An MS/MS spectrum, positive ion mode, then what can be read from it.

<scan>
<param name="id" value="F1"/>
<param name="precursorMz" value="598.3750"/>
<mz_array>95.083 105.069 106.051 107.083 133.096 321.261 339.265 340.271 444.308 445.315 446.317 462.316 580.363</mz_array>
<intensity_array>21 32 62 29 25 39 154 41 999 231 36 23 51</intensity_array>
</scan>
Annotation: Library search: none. Ranked ion formulas (unconfirmed): C35H52NO7+ (score 0.74, explains 97%); C30H52N3O9+ (score 0.18, explains 97%). Assuming C35H52NO7+: peaks explained: 580.363 C35H50NO6+, 445.315 C24H45O7+, 444.308 C27H42NO4+, 339.265 C24H35O+, 106.051 C3H8NO3+. Elutes at 23.3 min.

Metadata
Source: Bacteria (unidentified marine isolate)
Mass spectrometer: micrOTOF-Q II
Method: C18 reverse phase, ESI positive, micrOTOF-Q II
Medium: A1 liquid medium
Material: bacterial culture extract
Insecticidal activity class: C
Extract: ethyl acetate
Title: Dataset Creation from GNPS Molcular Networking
